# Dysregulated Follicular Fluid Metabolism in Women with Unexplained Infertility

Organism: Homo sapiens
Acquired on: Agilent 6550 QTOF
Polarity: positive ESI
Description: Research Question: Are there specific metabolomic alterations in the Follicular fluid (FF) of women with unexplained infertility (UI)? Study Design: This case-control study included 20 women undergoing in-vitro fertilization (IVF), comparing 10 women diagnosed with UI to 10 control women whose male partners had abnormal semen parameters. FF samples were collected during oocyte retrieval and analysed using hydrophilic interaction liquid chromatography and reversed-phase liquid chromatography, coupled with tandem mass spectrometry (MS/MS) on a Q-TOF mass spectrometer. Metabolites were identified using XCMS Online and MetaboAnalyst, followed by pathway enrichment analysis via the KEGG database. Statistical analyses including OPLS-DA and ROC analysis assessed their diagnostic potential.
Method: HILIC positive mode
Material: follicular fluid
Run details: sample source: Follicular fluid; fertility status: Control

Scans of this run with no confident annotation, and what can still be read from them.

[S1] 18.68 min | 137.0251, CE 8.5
110.0322  5 / 119.0149  15 "C4H7O2S+" / 120.0129  7 / 125.1388  1 / 137.0248  100 "precursor"
Assignment: Tentative composition C4H9O3S+. This scan alone may not settle the call.

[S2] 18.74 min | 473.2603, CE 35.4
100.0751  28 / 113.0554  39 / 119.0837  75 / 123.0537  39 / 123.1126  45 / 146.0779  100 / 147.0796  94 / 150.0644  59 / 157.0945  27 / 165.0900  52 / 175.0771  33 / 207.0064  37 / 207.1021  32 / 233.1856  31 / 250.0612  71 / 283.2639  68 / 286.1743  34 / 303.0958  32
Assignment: Tentative composition C22H43NaO7P+. This spectrum alone may not be enough to confirm it.

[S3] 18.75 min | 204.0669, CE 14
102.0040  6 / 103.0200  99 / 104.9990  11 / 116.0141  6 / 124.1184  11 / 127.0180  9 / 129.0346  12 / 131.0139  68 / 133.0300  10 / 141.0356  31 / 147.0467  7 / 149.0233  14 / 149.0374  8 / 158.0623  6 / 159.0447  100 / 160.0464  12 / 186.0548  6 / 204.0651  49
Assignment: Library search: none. No confident formula. Losses from the precursor: CH3NO to 159.0447, C2H5NO2 to 129.0346.

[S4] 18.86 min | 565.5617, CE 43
133.0863  4 / 281.2957  11 / 282.2762  100 "C18H36NO+" / 283.2786  10 / 309.3223  9 "C20H41N2+" / 310.3073  93 "C20H40NO+" / 311.3089  6 / 314.1736  2 / 327.3358  3
Assignment: [M+H]+ of C36H72N2O2; a weak lead is N-[2-(hexadecanoylamino)ethyl]octadecanamide, CCCCCCCCCCCCCCCCCC(=O)NCCNC(=O)CCCCCCCCCCCCCCC or something close to it. This scan alone may not settle the call.
Chance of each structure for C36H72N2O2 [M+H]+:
- N-[2-(hexadecanoylamino)ethyl]octadecanamide, CCCCCCCCCCCCCCCCCC(=O)NCCNC(=O)CCCCCCCCCCCCCCC, p=0.61
- none of these, p=0.39

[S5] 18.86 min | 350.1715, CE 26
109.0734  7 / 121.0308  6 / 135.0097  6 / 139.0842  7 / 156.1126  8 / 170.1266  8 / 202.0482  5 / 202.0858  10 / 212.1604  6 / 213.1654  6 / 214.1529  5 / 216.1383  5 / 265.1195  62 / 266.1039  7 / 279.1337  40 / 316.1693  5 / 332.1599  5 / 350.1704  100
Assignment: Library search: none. Tentative formulas, best first: C14H28N3O5S+, score 0.18. By mass alone: 170.1266 C8H16N3O+.

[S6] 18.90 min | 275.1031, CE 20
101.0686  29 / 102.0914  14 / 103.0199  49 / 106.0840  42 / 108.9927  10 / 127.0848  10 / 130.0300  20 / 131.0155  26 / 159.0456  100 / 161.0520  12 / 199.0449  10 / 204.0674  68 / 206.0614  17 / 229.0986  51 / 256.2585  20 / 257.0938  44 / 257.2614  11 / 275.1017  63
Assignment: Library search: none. Tentative formulas, best first: C11H19N2O4S+, score 0.28. Losses from the precursor: CH2O2 to 229.0986.

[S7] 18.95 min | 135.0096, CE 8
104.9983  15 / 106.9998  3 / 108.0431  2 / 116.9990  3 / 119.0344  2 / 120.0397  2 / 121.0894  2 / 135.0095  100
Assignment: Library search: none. No confident formula. Losses from the precursor: H2O to 116.9990, CH2O to 104.9983.

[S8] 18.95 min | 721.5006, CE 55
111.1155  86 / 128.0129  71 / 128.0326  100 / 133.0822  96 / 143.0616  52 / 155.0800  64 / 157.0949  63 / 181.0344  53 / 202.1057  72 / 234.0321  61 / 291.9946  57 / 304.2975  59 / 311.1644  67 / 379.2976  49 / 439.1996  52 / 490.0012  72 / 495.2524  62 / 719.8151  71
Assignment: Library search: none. No confident formula. By mass alone: 155.0800 C7H11N2O2+, 128.0326 C5H6NO3+, 111.1155 C8H15+.

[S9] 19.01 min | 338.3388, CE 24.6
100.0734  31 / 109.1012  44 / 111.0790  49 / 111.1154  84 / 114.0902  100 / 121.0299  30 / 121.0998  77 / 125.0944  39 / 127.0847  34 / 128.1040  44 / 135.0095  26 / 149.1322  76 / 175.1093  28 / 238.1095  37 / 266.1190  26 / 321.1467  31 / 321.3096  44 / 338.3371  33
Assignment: The ion is C22H44NO+. This scan alone may not settle the call.

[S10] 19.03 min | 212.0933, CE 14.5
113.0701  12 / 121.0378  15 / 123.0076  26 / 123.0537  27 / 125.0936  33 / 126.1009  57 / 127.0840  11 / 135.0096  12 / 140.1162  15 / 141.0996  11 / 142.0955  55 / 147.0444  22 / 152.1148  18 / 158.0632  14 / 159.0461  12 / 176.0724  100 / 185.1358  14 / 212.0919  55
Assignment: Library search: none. No confident formula. Losses from the precursor: 2 H2O to 176.0724. By mass alone: 126.1009 C6H12N3+.

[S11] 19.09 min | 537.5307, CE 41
281.2925  7 "C18H37N2+" / 282.2768  100 "C18H36NO+" / 283.2802  9
Assignment: [M+H]+ of C34H68N2O2; a weak lead is N-[2-(hexadecanoylamino)ethyl]hexadecanamide, CCCCCCCCCCCCCCCC(=O)NCCNC(=O)CCCCCCCCCCCCCCC or something close to it. Class: Fatty Acyls.
Chance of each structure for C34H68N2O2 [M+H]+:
- N-[2-(hexadecanoylamino)ethyl]hexadecanamide, CCCCCCCCCCCCCCCC(=O)NCCNC(=O)CCCCCCCCCCCCCCC, p=0.66
- none of these, p=0.34

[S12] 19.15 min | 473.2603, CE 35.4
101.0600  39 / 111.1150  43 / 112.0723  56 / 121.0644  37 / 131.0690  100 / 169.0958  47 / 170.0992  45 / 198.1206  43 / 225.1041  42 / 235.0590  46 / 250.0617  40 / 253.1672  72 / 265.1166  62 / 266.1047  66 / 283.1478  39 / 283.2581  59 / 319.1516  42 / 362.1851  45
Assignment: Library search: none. No confident formula. By mass alone: 169.0958 C8H13N2O2+, 131.0690 C6H11O3+.

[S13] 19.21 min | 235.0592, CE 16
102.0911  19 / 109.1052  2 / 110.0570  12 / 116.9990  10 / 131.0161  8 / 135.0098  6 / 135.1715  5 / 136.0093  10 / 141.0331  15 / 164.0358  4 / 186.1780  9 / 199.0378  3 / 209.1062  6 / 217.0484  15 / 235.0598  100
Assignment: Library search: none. No confident formula. Losses from the precursor: H2O to 217.0484, 2 H2O to 199.0378.

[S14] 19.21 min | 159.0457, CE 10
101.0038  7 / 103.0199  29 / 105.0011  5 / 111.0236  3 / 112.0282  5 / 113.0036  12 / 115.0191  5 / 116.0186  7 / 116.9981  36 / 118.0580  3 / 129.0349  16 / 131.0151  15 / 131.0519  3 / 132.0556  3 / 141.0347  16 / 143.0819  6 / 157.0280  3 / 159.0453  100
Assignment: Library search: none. No confident formula. Losses from the precursor: H2O to 141.0347, C2H4 to 131.0151, CH2O to 129.0349, C3H6 to 116.9981.

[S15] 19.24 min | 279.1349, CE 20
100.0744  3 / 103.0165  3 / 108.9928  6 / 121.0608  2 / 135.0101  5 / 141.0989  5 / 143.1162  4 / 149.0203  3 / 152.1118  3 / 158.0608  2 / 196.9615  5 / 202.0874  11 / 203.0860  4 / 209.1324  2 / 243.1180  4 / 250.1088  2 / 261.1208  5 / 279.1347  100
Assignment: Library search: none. No confident formula. By mass alone: 143.1162 C7H15N2O+, 100.0744 C5H10NO+.

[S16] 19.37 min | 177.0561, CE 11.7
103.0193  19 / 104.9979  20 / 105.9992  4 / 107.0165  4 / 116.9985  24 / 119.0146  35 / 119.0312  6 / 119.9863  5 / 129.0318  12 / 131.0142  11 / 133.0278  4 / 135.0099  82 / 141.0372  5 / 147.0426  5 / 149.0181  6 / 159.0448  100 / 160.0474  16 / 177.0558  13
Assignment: Probably not a sample metabolite as such: aluminium adduct ion, AlC5H12NO4+.

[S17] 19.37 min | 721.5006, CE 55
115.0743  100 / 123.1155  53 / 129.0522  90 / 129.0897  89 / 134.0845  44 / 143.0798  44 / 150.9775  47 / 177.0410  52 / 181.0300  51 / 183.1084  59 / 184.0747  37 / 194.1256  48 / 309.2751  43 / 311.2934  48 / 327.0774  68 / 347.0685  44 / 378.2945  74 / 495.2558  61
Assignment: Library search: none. No confident formula. By mass alone: 143.0798 C6H11N2O2+, 129.0897 C7H13O2+, 123.1155 C9H15+, 115.0743 C6H11O2+.

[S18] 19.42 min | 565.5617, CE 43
108.9930  2 / 137.1306  4 / 153.0652  2 / 181.0437  2 / 266.1041  5 / 281.2926  9 "C18H37N2+" / 282.2770  100 "C18H36NO+" / 283.2801  8 / 309.3228  8 "C20H41N2+" / 310.3075  97 "C20H40NO+" / 311.3101  6 / 518.2823  2 / 563.2526  2
Assignment: [M+H]+ of C36H72N2O2; probably N-[2-(hexadecanoylamino)ethyl]octadecanamide, CCCCCCCCCCCCCCCCCC(=O)NCCNC(=O)CCCCCCCCCCCCCCC or a near isomer.
Chance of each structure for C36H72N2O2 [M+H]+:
- N-[2-(hexadecanoylamino)ethyl]octadecanamide, CCCCCCCCCCCCCCCCCC(=O)NCCNC(=O)CCCCCCCCCCCCCCC, p=0.71
- none of these, p=0.29

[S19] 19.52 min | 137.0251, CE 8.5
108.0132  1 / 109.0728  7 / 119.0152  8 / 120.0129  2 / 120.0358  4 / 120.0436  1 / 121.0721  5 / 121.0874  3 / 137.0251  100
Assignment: Tentative composition C4H9O3S+. This scan alone may not settle the call.

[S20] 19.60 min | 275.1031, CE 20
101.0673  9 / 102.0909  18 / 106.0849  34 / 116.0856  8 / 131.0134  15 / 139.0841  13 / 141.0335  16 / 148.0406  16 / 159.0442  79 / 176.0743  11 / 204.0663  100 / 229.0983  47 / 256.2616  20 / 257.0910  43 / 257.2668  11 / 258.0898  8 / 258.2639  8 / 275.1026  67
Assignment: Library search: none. No confident formula. Losses from the precursor: H2O to 257.0910, CH2O2 to 229.0983. By mass alone: 106.0849 C4H12NO2+.

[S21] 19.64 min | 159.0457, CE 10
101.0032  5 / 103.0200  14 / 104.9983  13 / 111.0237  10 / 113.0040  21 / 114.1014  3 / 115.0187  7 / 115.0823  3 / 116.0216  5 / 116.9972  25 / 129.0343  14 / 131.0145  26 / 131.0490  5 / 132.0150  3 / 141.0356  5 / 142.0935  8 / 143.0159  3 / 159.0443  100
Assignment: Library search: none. No confident formula. Losses from the precursor: H2O to 141.0356, C2H4 to 131.0145, CH2O to 129.0343, C2H6O to 113.0040.

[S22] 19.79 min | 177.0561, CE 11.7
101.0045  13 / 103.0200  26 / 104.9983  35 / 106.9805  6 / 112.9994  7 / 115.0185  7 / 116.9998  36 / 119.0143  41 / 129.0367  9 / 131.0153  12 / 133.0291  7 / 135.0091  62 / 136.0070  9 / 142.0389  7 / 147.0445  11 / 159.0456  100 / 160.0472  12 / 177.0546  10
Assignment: Probably not a sample metabolite as such: aluminium adduct ion, AlC5H12NO4+.

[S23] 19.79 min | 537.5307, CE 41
281.0483  2 / 281.2906  9 / 282.2771  100 "C18H36NO+" / 283.2794  7
Assignment: The ion is C34H69N2O2+. This scan alone may not settle the call.

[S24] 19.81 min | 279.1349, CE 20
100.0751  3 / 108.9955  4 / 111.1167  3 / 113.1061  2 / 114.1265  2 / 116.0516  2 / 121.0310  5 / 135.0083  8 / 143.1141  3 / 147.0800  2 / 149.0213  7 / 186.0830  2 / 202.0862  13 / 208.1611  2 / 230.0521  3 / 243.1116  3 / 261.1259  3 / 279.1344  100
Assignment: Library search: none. No confident formula. By mass alone: 114.1265 C7H16N+, 113.1061 C6H13N2+, 100.0751 C5H10NO+.

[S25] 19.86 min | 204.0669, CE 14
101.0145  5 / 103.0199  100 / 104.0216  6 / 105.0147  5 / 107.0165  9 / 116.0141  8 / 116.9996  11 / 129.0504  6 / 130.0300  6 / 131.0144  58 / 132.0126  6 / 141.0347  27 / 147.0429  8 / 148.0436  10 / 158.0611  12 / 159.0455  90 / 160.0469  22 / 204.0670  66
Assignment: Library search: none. Tentative formulas, best first: C8H14NO3S+, score 0.73. If C8H14NO3S+: fragment formulas: 159.0455 C7H11O2S+, 158.0611 C7H12NOS+, 141.0347 C7H9OS+, 131.0144 C5H7O2S+, 130.0300 C5H8NOS+, 116.9996 C4H5O2S+, 103.0199 C4H7OS+. Losses from the precursor: CH3NO to 159.0455, CH2O2 to 158.0611.
